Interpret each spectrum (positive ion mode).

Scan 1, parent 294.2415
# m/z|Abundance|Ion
83.085|4|C6H11+
98.023|5|C4H4NO2+
107.085|3|C8H11+
112.039|19|C5H6NO2+
121.101|3|C9H13+
126.054|4|C6H8NO2+
135.117|2|C10H15+
140.070|12|C7H10NO2+
154.086|16|C8H12NO2+
168.102|17|C9H14NO2+
182.117|15|C10H16NO2+
196.133|14|C11H18NO2+ (C7H14 lost)
210.148|16|C12H20NO2+ (C6H12 lost)
221.117|2|
224.164|15|C13H22NO2+ (C5H10 lost)
238.180|14|C14H24NO2+ (C4H8 lost)
252.195|5|C15H26NO2+ (C3H6 lost)
294.242|100|C18H32NO2+ precursor
Interpretation: C18H32NO2+; most likely C18H31NO2 as [M+H]+. No structure assigned. tR 6.4 min.

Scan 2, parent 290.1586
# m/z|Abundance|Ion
85.076|5|
89.060|35|C4H9O2+
97.064|4|C6H9O+
113.059|13|C6H9O2+
128.082|40|
133.085|34|C6H13O3+
163.112|18|C11H15O+
169.085|4|
185.080|16|C9H13O4+
192.909|3|
230.154|10|
273.133|100|C13H21O6+ (NH3 lost)
Interpretation: Best ion formula, uncertain: C13H24NO6+. tR 2.9 min.

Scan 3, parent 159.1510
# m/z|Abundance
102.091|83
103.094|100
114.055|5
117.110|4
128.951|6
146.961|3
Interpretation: No annotation. tR 3.7 min.

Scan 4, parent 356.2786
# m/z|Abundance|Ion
80.948|9|
81.070|8|C6H9+
95.086|15|C7H11+
97.101|10|C7H13+
109.101|9|C8H13+
110.954|7|
118.086|100|C5H12NO2+
163.111|10|C11H15O+
214.198|8|
277.714|9|
284.152|9|
309.900|13|
326.712|8|
Interpretation: C20H38NO4+; most likely C20H37NO4 as [M+H]+. No structure assigned. Class: Carboxylic acids and derivatives. tR 6.4 min.
Candidates for C20H37NO4 [M+H]+, with the chance of each: 3-methyl-2-(4-oxopentadecanoylamino)butanoic acid, CCCCCCCCCCCC(=O)CCC(=O)NC(C(=O)O)C(C)C (44%); something else (56%)

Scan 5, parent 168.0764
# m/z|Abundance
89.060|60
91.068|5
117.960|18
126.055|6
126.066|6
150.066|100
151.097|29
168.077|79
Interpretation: Ion formula C7H10N3O2+; adduct and structure open. tR 9.7 min.

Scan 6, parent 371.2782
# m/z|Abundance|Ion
81.070|13|C6H9+
83.085|5|C6H11+
95.085|13|C7H11+
97.101|6|C7H13+
99.080|4|C6H11O+
109.101|8|C8H13+
113.096|4|
121.101|6|C9H13+
123.117|4|
127.111|5|C8H15O+
135.116|6|C10H15+
149.132|4|C11H17+
283.262|100|C18H35O2+ (C3H4O3 lost)
307.262|12|C20H35O2+ (CH2O2 + H2O lost)
330.246|3|
Interpretation: Best ion formula, uncertain: C21H39O5+. This spectrum alone may not be enough to confirm it. tR 5.9 min.

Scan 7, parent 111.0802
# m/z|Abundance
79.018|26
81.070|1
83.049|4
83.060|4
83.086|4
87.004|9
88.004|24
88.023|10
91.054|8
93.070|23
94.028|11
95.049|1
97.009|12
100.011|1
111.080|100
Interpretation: C7H11O+; most likely C7H10O as [M+H]+. No structure assigned. tR 2.0 min.

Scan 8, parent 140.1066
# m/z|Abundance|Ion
81.070|2|C6H9+ (C2H5NO lost)
83.049|2|C5H7O+ (C3H7N lost)
84.044|13|C4H6NO+ (C4H8 lost)
88.952|3|
95.085|2|C7H11+ (CH3NO lost)
98.060|22|C5H8NO+ (C3H6 lost)
98.096|3|C6H12N+ (C2H2O lost)
109.064|1|C7H9O+ (CH5N lost)
111.968|5|
112.076|1|C6H10NO+ (C2H4 lost)
112.112|7|C7H14N+ (CO lost)
114.089|1|
116.965|4|
116.972|3|
122.060|1|
122.096|2|C8H12N+ (H2O lost)
129.978|2|
140.107|100|C8H14NO+ precursor
Interpretation: C8H14NO+; most likely C8H13NO as [M+H]+. No structure assigned. tR 2.1 min.
Candidates for C8H13NO [M+H]+, with the chance of each: heptanoyl cyanide, CCCCCCC(=O)C#N (6%); N-ethenylidenehexanamide, C=C=NC(=O)CCCCC (4%); something else (90%)

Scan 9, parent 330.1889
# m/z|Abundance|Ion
81.070|22|C6H9+
113.059|100|C6H9O2+
121.101|5|C9H13+
123.117|7|C9H15+
138.127|33|C9H16N+
216.013|4|
253.142|36|C14H21O4+ (C2H7NO2 lost)
260.919|4|
270.169|16|C14H24NO4+ (C2H4O2 lost)
274.179|8|
Interpretation: Best ion formula, uncertain: C16H28NO6+. Another ion of the same compound would help confirm this. tR 3.9 min.

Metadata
Organism or sample type: Homo sapiens
Acquired on: Q Exactive
Extract: methanol-water (1:1)
Clinical group: no disease reported
Method: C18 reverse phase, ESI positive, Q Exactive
Material: tooth powder
Title: phase2 1000 teeth
Keywords: Teeth, Stains
Repository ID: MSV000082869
